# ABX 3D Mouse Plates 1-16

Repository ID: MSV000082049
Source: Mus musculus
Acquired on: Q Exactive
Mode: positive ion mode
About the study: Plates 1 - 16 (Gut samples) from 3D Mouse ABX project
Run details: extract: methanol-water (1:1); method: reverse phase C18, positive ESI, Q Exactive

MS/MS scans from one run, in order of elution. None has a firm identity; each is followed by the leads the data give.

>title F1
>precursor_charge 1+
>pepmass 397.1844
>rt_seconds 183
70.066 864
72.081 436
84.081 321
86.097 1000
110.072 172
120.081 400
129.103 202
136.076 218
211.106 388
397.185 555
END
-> Small ions: 136.076 C8H10NO+, 129.103 C6H13N2O+, 120.081 C8H10N+, 110.072 C5H8N3+, 86.097 C5H12N+, 84.081 C5H10N+, 72.081 C4H10N+, 70.066 C4H8N+. No formula scored well. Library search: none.

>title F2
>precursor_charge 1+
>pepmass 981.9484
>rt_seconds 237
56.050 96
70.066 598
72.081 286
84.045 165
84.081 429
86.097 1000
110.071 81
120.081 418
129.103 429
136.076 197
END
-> Small ions: 136.076 C8H10NO+, 129.103 C6H13N2O+, 120.081 C8H10N+, 110.071 C5H8N3+, 86.097 C5H12N+, 84.081 C5H10N+, 84.045 C4H6NO+, 72.081 C4H10N+, 70.066 C4H8N+, 56.050 C3H6N+. No formula scored well. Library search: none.

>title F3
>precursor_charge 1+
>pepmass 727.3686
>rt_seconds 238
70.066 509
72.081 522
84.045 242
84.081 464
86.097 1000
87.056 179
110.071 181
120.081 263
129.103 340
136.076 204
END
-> Small ions: 136.076 C8H10NO+, 129.103 C6H13N2O+, 120.081 C8H10N+, 110.071 C5H8N3+, 87.056 C3H7N2O+, 86.097 C5H12N+, 84.081 C5H10N+, 84.045 C4H6NO+, 72.081 C4H10N+, 70.066 C4H8N+. No formula scored well. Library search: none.

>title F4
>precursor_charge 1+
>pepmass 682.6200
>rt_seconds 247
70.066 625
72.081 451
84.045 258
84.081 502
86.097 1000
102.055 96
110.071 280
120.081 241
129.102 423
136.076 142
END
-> Small ions: 136.076 C8H10NO+, 129.102 C6H13N2O+, 120.081 C8H10N+, 110.071 C5H8N3+, 102.055 C4H8NO2+, 86.097 C5H12N+, 84.081 C5H10N+, 84.045 C4H6NO+, 72.081 C4H10N+, 70.066 C4H8N+. No formula scored well. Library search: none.

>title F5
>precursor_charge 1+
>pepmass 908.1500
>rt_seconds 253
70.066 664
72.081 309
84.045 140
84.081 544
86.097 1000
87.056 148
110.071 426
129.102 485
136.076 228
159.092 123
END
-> Small ions: 159.092 C10H11N2+, 136.076 C8H10NO+, 129.102 C6H13N2O+, 110.071 C5H8N3+, 87.056 C3H7N2O+, 86.097 C5H12N+, 84.081 C5H10N+, 84.045 C4H6NO+, 72.081 C4H10N+, 70.066 C4H8N+. No formula scored well. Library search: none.

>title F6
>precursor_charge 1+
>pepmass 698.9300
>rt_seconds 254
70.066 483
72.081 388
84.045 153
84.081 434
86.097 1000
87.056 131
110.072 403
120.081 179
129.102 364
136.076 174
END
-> Small ions: 136.076 C8H10NO+, 129.102 C6H13N2O+, 120.081 C8H10N+, 110.072 C5H8N3+, 87.056 C3H7N2O+, 86.097 C5H12N+, 84.081 C5H10N+, 84.045 C4H6NO+, 72.081 C4H10N+, 70.066 C4H8N+. No formula scored well. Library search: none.

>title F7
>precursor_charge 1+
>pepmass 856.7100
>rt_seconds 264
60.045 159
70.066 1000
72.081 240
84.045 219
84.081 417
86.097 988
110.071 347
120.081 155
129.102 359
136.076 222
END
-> Small ions: 136.076 C8H10NO+, 129.102 C6H13N2O+, 120.081 C8H10N+, 110.071 C5H8N3+, 86.097 C5H12N+, 84.081 C5H10N+, 84.045 C4H6NO+, 72.081 C4H10N+, 70.066 C4H8N+, 60.045 C2H6NO+. No formula scored well. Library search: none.

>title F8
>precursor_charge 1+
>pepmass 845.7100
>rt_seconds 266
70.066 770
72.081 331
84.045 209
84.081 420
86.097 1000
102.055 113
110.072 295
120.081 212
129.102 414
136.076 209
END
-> Small ions: 136.076 C8H10NO+, 129.102 C6H13N2O+, 120.081 C8H10N+, 110.072 C5H8N3+, 102.055 C4H8NO2+, 86.097 C5H12N+, 84.081 C5H10N+, 84.045 C4H6NO+, 72.081 C4H10N+, 70.066 C4H8N+. No formula scored well. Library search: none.

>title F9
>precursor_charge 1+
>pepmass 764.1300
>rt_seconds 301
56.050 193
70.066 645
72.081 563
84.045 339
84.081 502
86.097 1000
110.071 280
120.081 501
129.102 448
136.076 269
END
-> Small ions: 136.076 C8H10NO+, 129.102 C6H13N2O+, 120.081 C8H10N+, 110.071 C5H8N3+, 86.097 C5H12N+, 84.081 C5H10N+, 84.045 C4H6NO+, 72.081 C4H10N+, 70.066 C4H8N+, 56.050 C3H6N+. No formula scored well. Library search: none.

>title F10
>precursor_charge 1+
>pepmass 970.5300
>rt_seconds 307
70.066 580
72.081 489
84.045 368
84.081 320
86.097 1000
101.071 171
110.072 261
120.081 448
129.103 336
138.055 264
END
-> Small ions: 138.055 C7H8NO2+, 129.103 C6H13N2O+, 120.081 C8H10N+, 110.072 C5H8N3+, 101.071 C4H9N2O+, 86.097 C5H12N+, 84.081 C5H10N+, 84.045 C4H6NO+, 72.081 C4H10N+, 70.066 C4H8N+. No formula scored well. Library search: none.

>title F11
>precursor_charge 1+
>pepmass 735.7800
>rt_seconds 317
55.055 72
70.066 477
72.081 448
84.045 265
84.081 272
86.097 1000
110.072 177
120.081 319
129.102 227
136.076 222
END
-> Small ions: 136.076 C8H10NO+, 129.102 C6H13N2O+, 120.081 C8H10N+, 110.072 C5H8N3+, 86.097 C5H12N+, 84.081 C5H10N+, 84.045 C4H6NO+, 72.081 C4H10N+, 70.066 C4H8N+, 55.055 C4H7+. No formula scored well. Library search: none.
